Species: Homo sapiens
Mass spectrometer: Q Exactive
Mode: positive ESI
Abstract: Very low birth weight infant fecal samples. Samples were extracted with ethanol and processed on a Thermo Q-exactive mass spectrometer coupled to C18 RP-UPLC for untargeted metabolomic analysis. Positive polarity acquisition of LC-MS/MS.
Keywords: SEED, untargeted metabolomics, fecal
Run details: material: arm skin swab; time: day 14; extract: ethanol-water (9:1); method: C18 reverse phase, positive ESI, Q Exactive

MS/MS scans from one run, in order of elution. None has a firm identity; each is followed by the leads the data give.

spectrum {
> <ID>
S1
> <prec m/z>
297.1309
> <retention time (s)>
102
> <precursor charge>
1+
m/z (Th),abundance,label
297.131,1.000,C13H22NaO6+ precursor
155.032,0.166,C5H8NaO4+
165.089,0.094,C8H14NaO2+
181.050,0.068,
239.090,0.050,C10H16NaO5+ loss of C3H6O
239.126,0.044,C11H20NaO4+ loss of C2H2O2
99.044,0.039,C5H7O2+
279.122,0.036,C13H20NaO5+ loss of H2O
181.085,0.028,C8H14NaO3+
109.065,0.016,C7H9O+
}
Likely formula C13H22O6 ([M+Na]+, ion C13H22NaO6+). Estimated probability 0.82.

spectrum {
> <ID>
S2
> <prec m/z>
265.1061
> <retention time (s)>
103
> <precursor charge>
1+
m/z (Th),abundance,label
265.105,1.000,C12H18NaO5+ precursor
183.138,0.825,
205.086,0.524,C12H13O3+ loss of H5NaO2
201.149,0.508,
167.071,0.388,C9H11O3+ loss of C3H7NaO2
59.050,0.377,C3H7O+
173.060,0.352,C11H9O2+ loss of CH9NaO3
247.097,0.232,
93.070,0.210,C7H9+
71.049,0.195,C4H7O+
}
Tentative composition C12H18NaO5+. Another ion of the same compound would help confirm this. Estimated probability 0.77.

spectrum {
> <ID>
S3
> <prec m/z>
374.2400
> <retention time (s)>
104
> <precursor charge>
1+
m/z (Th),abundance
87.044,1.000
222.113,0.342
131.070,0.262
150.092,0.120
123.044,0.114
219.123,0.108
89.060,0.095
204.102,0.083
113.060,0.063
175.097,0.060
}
Low-mass fragments fit 89.060 C4H9O2+, 87.044 C4H7O2+.

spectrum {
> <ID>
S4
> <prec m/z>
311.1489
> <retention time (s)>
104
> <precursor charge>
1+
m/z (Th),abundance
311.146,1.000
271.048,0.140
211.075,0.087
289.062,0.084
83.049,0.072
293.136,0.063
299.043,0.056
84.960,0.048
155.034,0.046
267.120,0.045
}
Not annotated.

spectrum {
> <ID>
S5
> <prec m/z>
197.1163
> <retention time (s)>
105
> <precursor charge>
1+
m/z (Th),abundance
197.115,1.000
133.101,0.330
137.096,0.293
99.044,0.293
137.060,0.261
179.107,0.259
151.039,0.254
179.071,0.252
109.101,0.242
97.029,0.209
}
Precursor loses H2O to 179.107, C2H4O2 to 137.096, CH2O2 + H2O to 133.101. Low-mass fragments fit 133.101 C10H13+, 109.101 C8H13+.

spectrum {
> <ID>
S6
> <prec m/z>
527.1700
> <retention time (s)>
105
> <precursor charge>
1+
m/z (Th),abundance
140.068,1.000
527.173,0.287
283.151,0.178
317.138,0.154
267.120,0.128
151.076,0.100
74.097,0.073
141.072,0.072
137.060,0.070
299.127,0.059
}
Tentative composition C22H32NaO13+. Some main peaks are unassigned, so the spectrum may be mixed.

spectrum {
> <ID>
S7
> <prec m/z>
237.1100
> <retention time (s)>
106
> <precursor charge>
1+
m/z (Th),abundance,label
237.110,1.000,C11H18NaO4+ precursor
131.049,0.404,C9H7O+
87.044,0.240,C4H7O2+
175.076,0.184,
152.071,0.131,
135.044,0.120,C8H7O2+
99.044,0.120,C5H7O2+
220.097,0.120,
109.065,0.113,C7H9O+
177.091,0.112,C11H13O2+ loss of H5NaO2
}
Likely formula C11H18O4 ([M+Na]+, ion C11H18NaO4+). Another ion of the same compound would help confirm this. Estimated probability 0.78.

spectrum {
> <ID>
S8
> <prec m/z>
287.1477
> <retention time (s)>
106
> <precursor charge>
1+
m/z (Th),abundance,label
167.071,1.000,C9H11O3+
163.076,0.515,
195.102,0.382,C11H15O3+ loss of C3H8O3
213.112,0.347,C11H17O4+ loss of C3H6O2
107.049,0.343,C7H7O+
135.081,0.147,C9H11O+
168.074,0.102,
193.086,0.081,C11H13O3+ loss of C3H10O3
253.107,0.070,C13H17O5+ loss of CH6O
211.097,0.069,C11H15O4+ loss of C3H8O2
}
Likely formula C14H22O6 ([M+H]+, ion C14H23O6+). Estimated probability 0.87.
Ranked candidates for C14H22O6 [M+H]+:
- 0.14 COc1cc(CCCO)cc(OC)c1OC(CO)CO
- 0.86 not listed

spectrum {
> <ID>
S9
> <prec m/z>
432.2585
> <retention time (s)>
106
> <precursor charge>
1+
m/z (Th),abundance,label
89.060,1.000,C4H9O2+
133.086,0.710,C6H13O3+
207.139,0.343,C13H19O2+
87.044,0.340,C4H7O2+
209.079,0.288,
265.035,0.231,
371.230,0.161,C19H33NO6+•
245.076,0.111,
247.092,0.108,
132.102,0.089,C6H14NO2+
}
Tentative composition C21H38NO8+. Estimated probability 0.51.

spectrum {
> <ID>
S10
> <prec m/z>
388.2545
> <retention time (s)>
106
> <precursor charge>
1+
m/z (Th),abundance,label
89.060,1.000,C4H9O2+
133.086,0.607,C6H13O3+
177.112,0.178,C8H17O4+
371.228,0.174,C16H35O9+ loss of NH3
90.063,0.043,
134.089,0.038,
87.044,0.036,
372.231,0.032,
}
Likely Octaethylene glycol, OCCOCCOCCOCCOCCOCCOCCOCCO (C16H34O9, [M+NH4]+). Likely class: Organooxygen compounds. Estimated probability 0.90.
Ranked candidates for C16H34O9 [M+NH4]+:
- 0.90 Octaethylene glycol, OCCOCCOCCOCCOCCOCCOCCOCCO
- 0.10 not listed

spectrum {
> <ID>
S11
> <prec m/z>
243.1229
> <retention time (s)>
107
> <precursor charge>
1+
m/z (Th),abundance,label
123.081,1.000,C8H11O+
149.096,0.539,C10H13O+ loss of C2H6O4
207.138,0.512,
95.049,0.351,C6H7O+
99.044,0.331,C5H7O2+
151.076,0.325,C9H11O2+ loss of C3H8O3
95.086,0.276,C7H11+
125.096,0.240,C8H13O+
107.086,0.224,C8H11+
81.070,0.216,C6H9+
}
Likely formula C12H18O5 ([M+H]+, ion C12H19O5+). Estimated probability 0.87.

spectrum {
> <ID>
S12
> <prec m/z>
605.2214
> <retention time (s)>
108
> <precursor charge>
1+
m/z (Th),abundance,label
181.050,1.000,C9H9O4+
605.221,0.440,C28H38NaO13+ precursor
209.081,0.328,C11H13O4+
191.070,0.249,C11H11O3+
167.071,0.186,C9H11O3+
177.055,0.164,C10H9O3+
192.077,0.145,C11H12O3+•
245.138,0.106,C12H21O5+
199.060,0.099,C9H11O5+
443.167,0.092,C22H28NaO8+
}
Tentatively Lyoniresinol 9'-glucoside, COc1cc(C2c3c(cc(OC)c(O)c3OC)CC(CO)C2COC2OC(CO)C(O)C(O)C2O)cc(OC)c1O or a related isomer (C28H38O13, [M+Na]+). This scan alone may not settle the call. Estimated probability 0.50.
Ranked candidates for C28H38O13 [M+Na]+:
- 0.17 Lyoniresinol 9'-glucoside, COc1cc(C2c3c(cc(OC)c(O)c3OC)CC(CO)C2COC2OC(CO)C(O)C(O)C2O)cc(OC)c1O
- 0.07 COc1cc(CC2COC(c3cc(OC)c(O)c(OC)c3)C2COC2OC(CO)C(O)C(O)C2O)cc(OC)c1O
- 0.03 Lyoniresinol 9-glucoside, COc1cc(C2c3c(cc(OC)c(O)c3OC)CC(COC3OC(CO)C(O)C(O)C3O)C2CO)cc(OC)c1O
- 0.73 not listed

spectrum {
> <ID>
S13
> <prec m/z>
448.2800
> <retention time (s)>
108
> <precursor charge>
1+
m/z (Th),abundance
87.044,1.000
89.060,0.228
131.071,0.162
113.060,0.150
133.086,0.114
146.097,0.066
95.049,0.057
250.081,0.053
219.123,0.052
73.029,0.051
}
Low-mass fragments fit 146.097 C10H12N+, 89.060 C4H9O2+, 87.044 C4H7O2+, 73.029 C3H5O2+. Commonly read as 89.060 (polyethylene glycol unit), though other structures fit. Candidate ion formulas, none certain: C24H38N3O5+ (91% of fragment height).

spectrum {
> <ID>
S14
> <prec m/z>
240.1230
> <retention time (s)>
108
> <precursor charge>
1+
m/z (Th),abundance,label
240.123,1.000,C12H18NO4+ precursor
126.055,0.359,C6H8NO2+
99.044,0.094,C5H7O2+
111.081,0.042,C7H11O+
163.076,0.038,C10H11O2+ loss of C2H7NO2
223.133,0.037,
69.070,0.033,C5H9+
109.065,0.033,C7H9O+
95.049,0.032,C6H7O+
97.065,0.031,C6H9O+
}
Likely formula C12H17NO4 ([M+H]+, ion C12H18NO4+). Estimated probability 0.82.

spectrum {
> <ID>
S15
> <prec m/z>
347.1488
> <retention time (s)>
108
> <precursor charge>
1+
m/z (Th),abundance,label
211.076,1.000,C14H11O2+
253.086,0.168,C16H13O3+ loss of C3H10O3
212.079,0.163,
225.091,0.134,C15H13O2+
275.107,0.121,C19H15O2+ loss of H8O4
251.107,0.115,C17H15O2+ loss of C2H8O4
175.076,0.093,C11H11O2+
181.086,0.068,C10H13O3+
257.096,0.065,C19H13O+ loss of H10O5
311.127,0.065,C19H19O4+ loss of 2 H2O
}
Tentatively Oc1ccc2cc1-c1cc(ccc1O)CC(O)C(O)CC(O)C(O)C2 or a related isomer (C19H22O6, [M+H]+). Estimated probability 0.50.
Ranked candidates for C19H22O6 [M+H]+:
- 0.35 Oc1ccc2cc1-c1cc(ccc1O)CC(O)C(O)CC(O)C(O)C2
- 0.11 Oc1ccc2cc1-c1cc(ccc1O)CC(O)C(O)C(O)CC(O)C2
- 0.54 not listed

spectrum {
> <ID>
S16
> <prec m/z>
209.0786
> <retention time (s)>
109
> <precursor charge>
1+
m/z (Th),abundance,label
209.079,1.000,C9H14NaO4+ precursor
150.100,0.515,
149.096,0.507,
71.050,0.403,C4H7O+
119.086,0.337,
151.112,0.306,
105.070,0.299,C8H9+
123.081,0.293,C8H11O+ loss of CH3NaO3
121.101,0.291,
163.112,0.284,
}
The ion is C9H14NaO4+. Another ion of the same compound would help confirm this. Estimated probability 0.96.

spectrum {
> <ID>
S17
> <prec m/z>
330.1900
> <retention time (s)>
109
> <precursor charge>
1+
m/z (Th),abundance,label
151.075,1.000,C9H11O2+
137.060,0.532,C8H9O2+
211.075,0.451,
189.091,0.405,
163.075,0.399,C10H11O2+
287.127,0.333,
123.081,0.306,C8H11O+
99.044,0.305,C5H7O2+
249.149,0.297,C15H21O3+ loss of CH7NO3
227.107,0.294,C15H15O2+
}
Likely formula C16H24O6 ([M+NH4]+, ion C16H28NO6+). Estimated probability 0.81.
Ranked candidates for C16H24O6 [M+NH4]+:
- 0.11 CC(C)(O)C1CC23OC2C2OC(C)(C)C(O)CC24OC4C3O1
- 0.89 not listed

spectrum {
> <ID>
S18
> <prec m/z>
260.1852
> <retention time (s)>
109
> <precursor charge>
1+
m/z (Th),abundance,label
99.044,1.000,C5H7O2+
95.049,0.849,C6H7O+
225.113,0.820,
179.107,0.720,C11H15O2+ loss of C2H11NO2
97.065,0.687,C6H9O+
207.102,0.681,
223.133,0.638,
205.123,0.577,
111.081,0.541,C7H11O+
123.080,0.526,C8H11O+
}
Likely formula C13H22O4 ([M+NH4]+, ion C13H26NO4+). Estimated probability 0.88.

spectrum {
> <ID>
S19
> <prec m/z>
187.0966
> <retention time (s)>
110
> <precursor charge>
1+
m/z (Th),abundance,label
153.091,1.000,
125.096,0.684,C8H13O+ loss of CH2O3
107.086,0.656,C8H11+ loss of CH4O4
135.081,0.572,
123.081,0.523,C8H11O+ loss of CH2O2 + H2O
111.081,0.441,C7H11O+ loss of C2H4O3
171.102,0.402,
93.070,0.379,C7H9+ loss of C2H6O4
81.070,0.334,C6H9+
79.055,0.261,C6H7+
}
The ion is C9H15O4+. Estimated probability 0.99.

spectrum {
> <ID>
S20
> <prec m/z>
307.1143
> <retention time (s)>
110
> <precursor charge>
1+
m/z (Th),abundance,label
207.138,1.000,
307.115,0.572,C14H20NaO6+ precursor
225.149,0.520,
149.096,0.370,C10H13O+
101.060,0.300,C5H9O2+
243.159,0.256,
143.107,0.208,C8H15O2+
99.044,0.182,C5H7O2+
208.142,0.179,
125.096,0.130,C8H13O+
}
Likely formula C14H20O6 ([M+Na]+, ion C14H20NaO6+). Another ion of the same compound would help confirm this. Estimated probability 0.75.

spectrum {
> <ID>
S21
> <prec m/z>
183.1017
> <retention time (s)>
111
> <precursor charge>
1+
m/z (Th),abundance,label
99.044,1.000,C5H7O2+ loss of C5H8O
74.060,0.933,
123.081,0.667,C8H11O+ loss of C2H4O2
183.102,0.429,C10H15O3+ precursor
165.091,0.304,C10H13O2+ loss of H2O
113.964,0.275,
137.096,0.225,C9H13O+ loss of CH2O2
95.086,0.219,C7H11+ loss of C3H4O3
127.075,0.207,C7H11O2+ loss of C3H4O
155.107,0.204,C9H15O2+ loss of CO
}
Likely formula C10H14O3 ([M+H]+, ion C10H15O3+). Estimated probability 0.89.

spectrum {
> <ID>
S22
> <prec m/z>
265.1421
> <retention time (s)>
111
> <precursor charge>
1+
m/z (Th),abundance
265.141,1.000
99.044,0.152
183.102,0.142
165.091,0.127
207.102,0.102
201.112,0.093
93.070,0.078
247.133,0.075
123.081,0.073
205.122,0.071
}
Precursor loses C2H4O2 to 205.122. Candidate ion formulas, none certain: C15H21O4+ (100% of fragment height). Assuming C15H21O4+: fragments: 247.133 C15H19O3+, 207.102 C12H15O3+, 205.122 C13H17O2+, 201.112 C10H17O4+, 183.102 C10H15O3+, 165.091 C10H13O2+, 123.081 C8H11O+, 99.044 C5H7O2+, 93.070 C7H9+. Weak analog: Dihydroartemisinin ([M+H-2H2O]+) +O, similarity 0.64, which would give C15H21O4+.

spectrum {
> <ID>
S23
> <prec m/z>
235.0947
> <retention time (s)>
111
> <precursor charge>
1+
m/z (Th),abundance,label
235.094,1.000,C11H16NaO4+ precursor
153.091,0.547,C9H13O2+ loss of C2H3NaO2
181.086,0.229,C10H13O3+ loss of CH3NaO
125.096,0.207,C8H13O+
101.060,0.206,C5H9O2+
159.065,0.184,C7H11O4+ loss of C4H5Na
199.097,0.151,C10H15O4+ loss of CHNa
99.044,0.110,C5H7O2+
107.086,0.109,C8H11+
97.101,0.093,C7H13+
}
Likely formula C11H16O4 ([M+Na]+, ion C11H16NaO4+). Another ion of the same compound would help confirm this. Estimated probability 0.81.

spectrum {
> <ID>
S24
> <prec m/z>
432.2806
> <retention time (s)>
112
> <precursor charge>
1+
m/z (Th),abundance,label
89.060,1.000,C4H9O2+
133.086,0.569,C6H13O3+
177.112,0.148,C8H17O4+
415.254,0.105,C18H39O10+ loss of NH3
87.044,0.053,C4H7O2+
134.089,0.042,
90.063,0.037,
}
Likely Nonaethylene glycol, OCCOCCOCCOCCOCCOCCOCCOCCOCCO (C18H38O10, [M+NH4]+). Likely class: Organooxygen compounds. Estimated probability 0.88.
Ranked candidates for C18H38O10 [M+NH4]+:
- 0.88 Nonaethylene glycol, OCCOCCOCCOCCOCCOCCOCCOCCOCCO
- 0.12 not listed

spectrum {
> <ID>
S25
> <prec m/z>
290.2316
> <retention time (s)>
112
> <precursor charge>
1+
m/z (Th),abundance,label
209.154,1.000,C13H21O2+ loss of C2H11NO2
99.044,0.579,C5H7O2+
237.113,0.522,
127.075,0.479,C7H11O2+
255.122,0.465,
195.102,0.432,
153.091,0.351,C9H13O2+
191.143,0.343,C13H19O+ loss of C2H13NO3
133.101,0.294,C10H13+
151.113,0.257,C10H15O+
}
Tentative composition C15H32NO4+. Estimated probability 0.74.

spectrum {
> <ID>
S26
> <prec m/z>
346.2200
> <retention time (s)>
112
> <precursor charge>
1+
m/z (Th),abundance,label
265.143,1.000,C15H21O4+ loss of C2H11NO2
283.154,0.936,C15H23O5+ loss of C2H9NO
137.060,0.620,C8H9O2+
151.039,0.526,C8H7O3+
195.065,0.345,
123.044,0.336,C7H7O2+
149.060,0.306,C9H9O2+
99.044,0.295,C5H7O2+
299.090,0.294,
193.049,0.264,
}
Likely formula C17H28O6 ([M+NH4]+, ion C17H32NO6+). Estimated probability 0.79.

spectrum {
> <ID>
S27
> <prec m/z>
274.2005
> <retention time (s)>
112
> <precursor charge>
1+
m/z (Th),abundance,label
181.086,1.000,
239.128,0.719,
99.044,0.688,C5H7O2+
211.133,0.653,C12H19O3+ loss of C2H9NO
153.091,0.458,
83.086,0.457,C6H11+
221.117,0.416,
123.080,0.334,C8H11O+
193.123,0.321,C12H17O2+ loss of C2H11NO2
169.086,0.305,
}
Tentative composition C14H28NO4+. Estimated probability 0.81.

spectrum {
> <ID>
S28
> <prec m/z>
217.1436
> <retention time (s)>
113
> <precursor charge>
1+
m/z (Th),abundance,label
97.101,1.000,C7H13+
217.144,0.840,C11H21O4+ precursor
125.096,0.686,C8H13O+ loss of C3H8O3
55.055,0.503,C4H7+
83.086,0.406,C6H11+
107.086,0.383,C8H11+
95.049,0.360,C6H7O+
79.054,0.328,C6H7+
158.082,0.318,
155.071,0.312,C8H11O3+ loss of C3H10O
}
The ion is C11H21O4+. This scan alone may not settle the call. Estimated probability 0.96.

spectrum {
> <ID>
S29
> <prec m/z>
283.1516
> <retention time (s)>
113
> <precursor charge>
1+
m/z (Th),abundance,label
283.151,1.000,C13H24NaO5+ precursor
265.141,0.264,C13H22NaO4+ loss of H2O
99.044,0.049,C5H7O2+
266.145,0.039,
247.133,0.031,
95.049,0.020,C6H7O+
189.091,0.019,
205.123,0.018,C13H17O2+ loss of H7NaO3
89.060,0.018,C4H9O2+
207.102,0.017,
}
Likely formula C13H24O5 ([M+Na]+, ion C13H24NaO5+). Estimated probability 0.74.

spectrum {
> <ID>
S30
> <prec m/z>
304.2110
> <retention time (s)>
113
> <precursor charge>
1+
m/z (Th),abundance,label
151.039,1.000,C8H7O3+
99.044,0.987,C5H7O2+
223.133,0.887,C13H19O3+ loss of C2H11NO2
241.143,0.489,C13H21O4+ loss of C2H9NO
123.044,0.467,C7H7O2+
137.060,0.439,C8H9O2+
251.129,0.380,
181.050,0.335,
205.123,0.330,C13H17O2+ loss of C2H13NO3
141.091,0.314,C8H13O2+
}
Tentative composition C15H30NO5+. Another ion of the same compound would help confirm this. Estimated probability 0.60.
